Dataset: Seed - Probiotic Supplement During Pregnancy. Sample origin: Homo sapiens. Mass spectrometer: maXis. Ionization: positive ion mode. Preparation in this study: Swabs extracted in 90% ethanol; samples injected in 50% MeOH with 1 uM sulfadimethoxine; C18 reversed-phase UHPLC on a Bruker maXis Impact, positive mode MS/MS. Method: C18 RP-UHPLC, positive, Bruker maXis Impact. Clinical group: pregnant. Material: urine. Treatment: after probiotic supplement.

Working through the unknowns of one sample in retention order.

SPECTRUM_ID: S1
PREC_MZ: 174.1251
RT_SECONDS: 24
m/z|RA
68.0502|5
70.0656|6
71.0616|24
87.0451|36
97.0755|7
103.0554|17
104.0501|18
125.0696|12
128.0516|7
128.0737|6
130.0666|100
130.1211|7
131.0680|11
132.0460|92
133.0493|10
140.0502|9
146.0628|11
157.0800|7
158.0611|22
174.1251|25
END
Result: Ion formula C7H16N3O2+; adduct and structure open. This scan alone may not settle the call. Much of the strong signal is not assigned to this ion.

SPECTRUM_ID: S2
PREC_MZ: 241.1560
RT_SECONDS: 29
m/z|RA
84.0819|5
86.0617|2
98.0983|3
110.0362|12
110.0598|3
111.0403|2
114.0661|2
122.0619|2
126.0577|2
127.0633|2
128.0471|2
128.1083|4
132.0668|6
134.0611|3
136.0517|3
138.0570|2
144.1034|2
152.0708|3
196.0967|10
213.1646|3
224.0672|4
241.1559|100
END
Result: Ion formula probably C12H21N2O3+.
Peak formulas, by exact mass: m/z 84.0819 C5H10N+; m/z 86.0617 C4H8NO+; m/z 98.0983 C6H12N+; m/z 110.0598 C6H8NO+; m/z 122.0619 C7H8NO+; m/z 128.1083 C7H14NO+; m/z 132.0668 C5H10NO3+; m/z 138.0570 C7H8NO2+; m/z 144.1034 C7H14NO2+ (C5H7NO lost); m/z 152.0708 C8H10NO2+ (C4H11NO lost); m/z 196.0967 C10H14NO3+ (C2H7N lost); m/z 241.1559 precursor

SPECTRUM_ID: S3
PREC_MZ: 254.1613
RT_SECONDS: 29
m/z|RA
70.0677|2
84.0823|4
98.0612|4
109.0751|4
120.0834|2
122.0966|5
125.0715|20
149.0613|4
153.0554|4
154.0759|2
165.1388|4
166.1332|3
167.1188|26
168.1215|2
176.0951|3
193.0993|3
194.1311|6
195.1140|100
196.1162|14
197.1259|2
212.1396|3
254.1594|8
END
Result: [M+H]+ of C11H19N5O2; a weak lead is Verpacamide A, NC(N)=NCCCC1NC(=O)C2CCCN2C1=O or something close to it.
Peak formulas, by exact mass: m/z 98.0612 C5H8NO+; m/z 122.0966 C8H12N+; m/z 125.0715 C6H9N2O+; m/z 165.1388 C10H17N2+ (CH3N3O2 lost); m/z 167.1188 C9H15N2O+ (C2H5N3O lost); m/z 194.1311 C10H16N3O+ (CH4N2O lost); m/z 195.1140 C10H15N2O2+ (CH5N3 lost)
Chance of each structure for C11H19N5O2 [M+H]+: Verpacamide A, NC(N)=NCCCC1NC(=O)C2CCCN2C1=O, p=0.66; none of these, p=0.34
